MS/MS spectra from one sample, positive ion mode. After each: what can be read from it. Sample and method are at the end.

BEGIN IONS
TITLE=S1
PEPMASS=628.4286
628.4293 32 C32H64NNaO7P+ precursor
585.4106 5
572.3619 5
571.3665 8
570.3588 44
569.3549 100 C29H55NaO7P+ (C3H9N lost)
569.2797 7
559.2924 5
543.3460 4
539.2748 5
526.3079 5
525.3256 9
460.7742 4
423.3804 14
395.2504 4
377.7445 4
369.2094 19
347.1978 6 C17H32O5P+
346.2162 5
345.1924 5
344.2087 4
339.2114 5
337.2054 6
331.7030 7
324.1724 5
322.2354 6
321.2442 5
321.2126 7
319.1898 5 C19H27O4+
318.6924 6
203.0724 4
189.9954 4
184.0714 4
146.9817 32 C2H5NaO4P+
104.1071 24 C5H14NO+
91.0586 8
END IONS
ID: Probably LPC 24:1, C32H64NO7P, as [M+Na]+. (p = 0.76). Observed at 663 s.

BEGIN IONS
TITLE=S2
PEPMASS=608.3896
606.4434 23
589.4417 4
588.4365 5
503.3569 4
437.3742 4 C24H54O4P+
436.3743 18 C27H50NO3+
425.3785 5
424.3843 20
423.3821 58 C27H51O3+
350.3568 6
349.3424 6
328.2205 5
327.2111 10 C25H27+
326.2082 9
325.2113 19 C15H34O5P+
319.1961 7
307.1482 4
303.1363 4
258.1114 7 C15H16NO3+
245.0710 4
242.0427 6
185.0708 7
184.0728 100
175.1456 4
173.0187 6
161.1289 5
155.0090 22 C3H8O5P+
149.1312 4
148.1180 4
135.1170 5 C10H15+
127.0981 4
124.9999 5 C2H6O4P+
123.1185 6
104.1073 25 C5H14NO+
98.9866 5
88.0402 4 C3H6NO2+
END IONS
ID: A weak lead: LPS 24:1, C30H58NO9P, [M+H]+. (p = 0.54). Observed at 661 s.

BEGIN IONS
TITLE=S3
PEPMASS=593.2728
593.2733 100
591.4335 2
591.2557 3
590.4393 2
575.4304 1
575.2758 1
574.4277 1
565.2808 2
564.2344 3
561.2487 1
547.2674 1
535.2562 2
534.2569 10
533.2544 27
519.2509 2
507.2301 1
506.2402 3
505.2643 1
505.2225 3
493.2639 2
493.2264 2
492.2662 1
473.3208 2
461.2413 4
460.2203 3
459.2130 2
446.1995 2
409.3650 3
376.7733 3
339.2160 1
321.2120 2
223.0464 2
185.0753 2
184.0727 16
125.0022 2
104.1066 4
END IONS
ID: Neutral losses: C2H4O2 to 533.2544. Small ions: 104.1066 C5H14NO+. Often a marker: 104.1066 (choline); isomers are possible. No formula scored well. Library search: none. Observed at 642 s.

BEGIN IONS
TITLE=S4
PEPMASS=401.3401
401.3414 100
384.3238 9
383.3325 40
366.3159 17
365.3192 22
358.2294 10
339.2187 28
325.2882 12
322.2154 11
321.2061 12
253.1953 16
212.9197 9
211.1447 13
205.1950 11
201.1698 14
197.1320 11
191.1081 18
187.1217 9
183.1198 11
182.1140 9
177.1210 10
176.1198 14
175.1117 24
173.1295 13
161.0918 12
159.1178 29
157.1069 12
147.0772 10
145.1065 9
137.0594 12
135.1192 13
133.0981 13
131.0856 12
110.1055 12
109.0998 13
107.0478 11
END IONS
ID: The ion is C27H45O2+. Observed at 694 s.

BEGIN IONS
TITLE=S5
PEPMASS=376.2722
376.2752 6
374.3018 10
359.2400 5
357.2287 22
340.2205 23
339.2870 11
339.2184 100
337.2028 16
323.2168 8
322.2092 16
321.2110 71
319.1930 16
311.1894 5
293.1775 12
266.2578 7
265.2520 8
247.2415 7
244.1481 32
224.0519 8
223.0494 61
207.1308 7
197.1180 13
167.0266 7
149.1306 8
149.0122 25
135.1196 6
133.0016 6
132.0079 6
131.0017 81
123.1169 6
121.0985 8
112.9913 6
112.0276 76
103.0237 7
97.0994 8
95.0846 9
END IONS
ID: Small ions: 123.1169 C9H15+, 95.0846 C7H11+. No formula scored well. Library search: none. Observed at 637 s.

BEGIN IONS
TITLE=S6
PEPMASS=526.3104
524.3713 18
523.3629 9
506.3594 8
489.4727 7
482.2257 7
421.2649 9
385.2712 16 C18H42O6P+
355.2076 7
354.2992 19 C21H40NO3+
342.3051 31
341.3025 100 C21H41O3+
339.2286 7 C16H36O5P+
295.1917 7
270.1946 7
265.0602 7 C13H14O4P+
244.1436 8
229.1888 7
191.1727 7
185.0750 7
184.0734 60
179.0465 7 C6H12O4P+
173.0202 34 C3H10O6P+
161.1049 8
160.1313 7
159.0677 7
155.0090 17 C3H8O5P+
143.0895 8
138.0565 10
137.0598 8 C8H9O2+
127.1117 7 C8H15O+
123.1173 9 C9H15+
117.0705 7 C9H9+
111.1208 7
104.1102 10
101.0605 7 C5H9O2+
98.9867 8
END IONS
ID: Probably LPS 18:0, C24H48NO9P, as [M+H]+. (p = 0.76). Observed at 671 s.

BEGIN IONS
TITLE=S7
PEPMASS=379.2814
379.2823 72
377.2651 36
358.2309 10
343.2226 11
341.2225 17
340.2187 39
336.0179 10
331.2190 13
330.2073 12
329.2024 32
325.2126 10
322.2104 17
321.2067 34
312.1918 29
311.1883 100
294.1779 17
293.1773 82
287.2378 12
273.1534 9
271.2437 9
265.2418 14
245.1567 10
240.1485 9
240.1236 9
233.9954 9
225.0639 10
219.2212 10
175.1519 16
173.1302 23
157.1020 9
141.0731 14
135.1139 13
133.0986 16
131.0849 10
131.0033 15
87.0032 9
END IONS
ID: The ion is C21H40NaO4+. Another ion of the same compound would help confirm this. Some main peaks are unassigned, so the spectrum may be mixed. Observed at 637 s.

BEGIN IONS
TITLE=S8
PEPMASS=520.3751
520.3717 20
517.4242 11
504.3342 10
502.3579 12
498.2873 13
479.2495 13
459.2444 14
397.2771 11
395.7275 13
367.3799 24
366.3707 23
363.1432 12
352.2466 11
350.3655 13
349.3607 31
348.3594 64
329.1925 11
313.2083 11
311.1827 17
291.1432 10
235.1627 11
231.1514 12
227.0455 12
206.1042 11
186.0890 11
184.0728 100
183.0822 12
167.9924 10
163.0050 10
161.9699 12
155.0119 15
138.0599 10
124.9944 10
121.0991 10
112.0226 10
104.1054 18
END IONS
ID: Tentative composition C27H55NO6P+. Observed at 633 s.

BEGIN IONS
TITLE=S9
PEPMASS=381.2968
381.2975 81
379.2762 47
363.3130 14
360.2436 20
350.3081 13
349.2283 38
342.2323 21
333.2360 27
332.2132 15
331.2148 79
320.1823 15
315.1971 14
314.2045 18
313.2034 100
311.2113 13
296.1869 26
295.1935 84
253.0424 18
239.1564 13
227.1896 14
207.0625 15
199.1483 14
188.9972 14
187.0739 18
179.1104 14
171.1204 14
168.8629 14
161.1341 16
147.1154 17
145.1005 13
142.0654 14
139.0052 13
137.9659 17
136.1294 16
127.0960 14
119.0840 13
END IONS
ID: Small ions: 145.1005 C11H13+, 142.0654 C10H8N+. No formula scored well. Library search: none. Observed at 680 s.

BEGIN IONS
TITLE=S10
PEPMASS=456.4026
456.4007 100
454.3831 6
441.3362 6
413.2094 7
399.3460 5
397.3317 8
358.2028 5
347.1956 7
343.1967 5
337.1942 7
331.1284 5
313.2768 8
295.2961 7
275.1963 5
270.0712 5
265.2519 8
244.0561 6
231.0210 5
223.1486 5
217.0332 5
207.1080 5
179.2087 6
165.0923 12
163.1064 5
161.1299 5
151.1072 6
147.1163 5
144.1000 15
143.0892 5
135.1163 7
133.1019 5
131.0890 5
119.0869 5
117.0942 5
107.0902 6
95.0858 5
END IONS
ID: Tentative composition C27H54NO4+. Observed at 652 s.

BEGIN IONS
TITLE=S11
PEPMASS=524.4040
522.3867 10
503.3871 5
481.3620 8 C25H54O6P+ (C2H5N lost)
448.3598 7
385.2724 8 C18H42O6P+
380.2785 7
369.2121 9
368.3875 17 C24H50NO+
354.2975 20
351.3820 6
350.3763 19 C24H48N+
342.3083 23
341.3044 100 C21H41O3+
321.2058 5
319.1894 5
285.2846 5
267.2713 6
260.0610 6
237.0833 5
213.1028 5
204.1289 6
185.0747 6
184.0730 51
175.1532 7
173.0204 15 C3H10O6P+
163.0117 5
155.0093 22 C3H8O5P+
148.1204 5
145.1058 6
137.0582 8 C8H9O2+
135.1193 5
123.1144 5
113.1333 7
106.0498 10 C3H8NO3+
98.9823 14
95.0814 6
END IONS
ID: The ion is C27H59NO6P+. This scan alone may not settle the call. (p = 0.91). Observed at 665 s.
Candidates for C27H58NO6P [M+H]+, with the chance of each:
  Edelfosine, CCCCCCCCCCCCCCCCCCOCC(COP(=O)([O-])OCC[N+](C)(C)C)OC, p=0.29
  something else, p=0.71

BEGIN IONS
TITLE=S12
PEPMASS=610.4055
608.4633 4
590.4443 3
506.3691 3
505.3627 4
439.3886 10
438.3924 8 C27H52NO3+
427.4070 8
426.4013 25
425.3970 62 C27H53O3+
423.3805 6 C27H51O3+
371.2263 4
328.2314 6
327.2241 22
325.2088 8
242.0387 4
186.0748 4
185.0758 7
184.0726 100
173.0172 8
155.0100 15 C3H8O5P+
125.0022 3
106.0475 3
98.9817 4
END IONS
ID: A weak lead: LPS 24:0, C30H60NO9P, [M+H]+. (p = 0.58). Observed at 695 s.

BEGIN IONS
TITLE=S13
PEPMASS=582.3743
478.3327 3
477.3357 6 C25H50O6P+
411.3575 4
410.3606 11 C25H48NO3+
399.3630 3
398.3706 33
397.3665 100 C25H49O3+
395.3430 4
323.3276 3
184.0725 35
173.0195 15 C3H10O6P+
155.0098 15 C3H8O5P+
106.0514 4
98.9850 5 H4O4P+
END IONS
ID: A weak lead: LPS 22:0, C28H56NO9P, [M+H]+. (p = 0.65). Observed at 646 s.

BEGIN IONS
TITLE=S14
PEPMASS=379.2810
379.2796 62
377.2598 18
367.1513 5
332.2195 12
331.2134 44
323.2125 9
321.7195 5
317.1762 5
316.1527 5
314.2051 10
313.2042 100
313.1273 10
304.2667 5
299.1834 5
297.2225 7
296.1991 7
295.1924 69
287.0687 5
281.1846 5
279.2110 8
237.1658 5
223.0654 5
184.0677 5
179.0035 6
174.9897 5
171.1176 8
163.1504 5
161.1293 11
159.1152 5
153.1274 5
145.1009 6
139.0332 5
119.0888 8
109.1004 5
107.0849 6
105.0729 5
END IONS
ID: Small ions: 145.1009 C11H13+, 107.0849 C8H11+. No formula scored well. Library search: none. Observed at 675 s.

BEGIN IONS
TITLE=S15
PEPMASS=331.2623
331.2619 64 C22H35O2+ precursor
319.1912 23
313.2550 24
289.2164 30 C19H29O2+ (C3H6 lost)
249.1804 23
236.1704 21
235.1702 38 C15H23O2+ (C7H12 lost)
221.1494 34
215.1748 25
203.1801 34 C15H23+
189.1623 36 C14H21+
187.1499 32
183.1195 23
175.1463 82 C13H19+
163.1490 24
163.1072 27
161.1323 79 C12H17+
159.1161 33 C12H15+
149.1328 27 C11H17+
149.0982 33
147.1157 47 C11H15+
146.1042 23
145.0997 41 C11H13+
143.0863 27
135.1191 47
133.1011 100 C10H13+
131.0819 41
123.1159 21 C9H15+
121.1006 21 C9H13+
119.0858 35 C9H11+
109.1017 64 C8H13+
107.0851 45 C8H11+
105.0698 37 C8H9+
95.0857 34 C7H11+
93.0701 24 C7H9+
91.0548 28 C7H7+
END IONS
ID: The ion is C22H35O2+. This scan alone may not settle the call. (p = 0.98). Observed at 664 s.

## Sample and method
Mass spectrometer: maXis
Preparation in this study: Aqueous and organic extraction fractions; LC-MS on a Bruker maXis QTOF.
Run type: pooled QC
Data set: Mouse dataset
Tags: Mouse
